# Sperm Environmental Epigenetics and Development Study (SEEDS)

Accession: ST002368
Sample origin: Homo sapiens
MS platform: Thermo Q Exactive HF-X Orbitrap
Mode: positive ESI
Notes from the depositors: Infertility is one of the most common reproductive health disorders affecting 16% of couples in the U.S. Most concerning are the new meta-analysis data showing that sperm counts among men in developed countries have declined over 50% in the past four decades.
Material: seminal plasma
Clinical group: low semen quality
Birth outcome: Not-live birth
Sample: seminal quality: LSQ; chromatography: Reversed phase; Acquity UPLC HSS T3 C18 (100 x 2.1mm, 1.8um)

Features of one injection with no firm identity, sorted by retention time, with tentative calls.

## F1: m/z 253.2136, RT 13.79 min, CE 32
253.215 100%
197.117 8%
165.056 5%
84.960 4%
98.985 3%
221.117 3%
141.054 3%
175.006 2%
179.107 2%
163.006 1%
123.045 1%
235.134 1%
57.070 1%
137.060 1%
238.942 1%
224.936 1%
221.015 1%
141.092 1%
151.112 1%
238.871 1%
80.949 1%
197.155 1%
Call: By mass alone: 57.070 C4H9+. No formula scored well. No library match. The spectrum may be mixed.

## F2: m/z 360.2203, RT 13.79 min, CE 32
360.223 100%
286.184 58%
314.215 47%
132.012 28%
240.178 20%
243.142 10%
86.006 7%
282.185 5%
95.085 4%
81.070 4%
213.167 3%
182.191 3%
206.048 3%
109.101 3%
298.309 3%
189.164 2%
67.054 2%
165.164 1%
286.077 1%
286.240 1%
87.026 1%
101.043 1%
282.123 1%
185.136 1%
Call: Mass differences fit CH2O2 to 314.215. Ranked ion formulas (unconfirmed): C18H34NO4S+ (86% of fragment height). If right, neutral C18H33NO4S, [M+H]+. Under C18H34NO4S+: fragments: 314.215 C17H32NO2S+, 286.184 C15H28NO2S+, 243.142 C13H23O2S+, 240.178 C14H26NS+, 213.167 C13H25S+, 206.048 C7H12NO4S+, 182.191 C12H24N+, 132.012 C4H6NO2S+, 109.101 C8H13+, 95.085 C7H11+, 86.006 C3H4NS+, 81.070 C6H9+. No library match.

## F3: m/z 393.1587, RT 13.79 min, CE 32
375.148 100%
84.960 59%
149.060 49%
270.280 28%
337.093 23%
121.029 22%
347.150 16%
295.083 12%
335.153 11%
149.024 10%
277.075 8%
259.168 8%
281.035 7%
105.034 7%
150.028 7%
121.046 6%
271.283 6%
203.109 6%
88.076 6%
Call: Mass differences fit H2O to 375.148. By mass alone: 88.076 C4H10NO+. No formula scored well. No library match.

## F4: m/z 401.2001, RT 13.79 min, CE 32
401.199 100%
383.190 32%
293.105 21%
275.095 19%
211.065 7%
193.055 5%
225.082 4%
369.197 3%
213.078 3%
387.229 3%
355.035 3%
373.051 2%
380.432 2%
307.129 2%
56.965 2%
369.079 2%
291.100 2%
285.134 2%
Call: Mass differences fit H2O to 383.190. Ranked ion formulas (unconfirmed): C20H33O6S+ (42% of fragment height). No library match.

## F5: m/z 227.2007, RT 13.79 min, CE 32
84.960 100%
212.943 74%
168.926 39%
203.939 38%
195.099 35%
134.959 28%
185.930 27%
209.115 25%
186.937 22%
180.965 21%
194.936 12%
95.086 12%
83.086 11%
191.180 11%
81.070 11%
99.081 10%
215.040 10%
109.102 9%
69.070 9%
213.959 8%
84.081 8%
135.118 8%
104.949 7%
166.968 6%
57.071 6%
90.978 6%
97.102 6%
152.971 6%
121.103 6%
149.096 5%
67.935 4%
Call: Best ion formula, uncertain: C14H27O2+. This ion alone may not settle the call. Much of the strong signal is not assigned to this ion. The spectrum may be mixed.

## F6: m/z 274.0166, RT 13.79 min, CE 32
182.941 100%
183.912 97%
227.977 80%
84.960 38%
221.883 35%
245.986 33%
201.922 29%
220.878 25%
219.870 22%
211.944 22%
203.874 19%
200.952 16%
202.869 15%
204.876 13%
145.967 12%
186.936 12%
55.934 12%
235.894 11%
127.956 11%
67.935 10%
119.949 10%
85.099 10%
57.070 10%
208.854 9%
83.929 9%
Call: Likely inorganic or metal-containing ion. Estimated probability 0.80.

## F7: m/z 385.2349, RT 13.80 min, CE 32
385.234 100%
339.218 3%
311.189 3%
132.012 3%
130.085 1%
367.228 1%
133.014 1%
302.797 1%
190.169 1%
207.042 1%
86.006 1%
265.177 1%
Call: Best ion formula, uncertain: C22H34NaO4+. This scan alone may not settle the call.

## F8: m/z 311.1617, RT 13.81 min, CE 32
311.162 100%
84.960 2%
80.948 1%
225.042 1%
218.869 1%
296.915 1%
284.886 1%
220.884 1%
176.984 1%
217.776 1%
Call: Ion formula C18H24NaO3+; adduct and structure open. This ion alone may not settle the call.
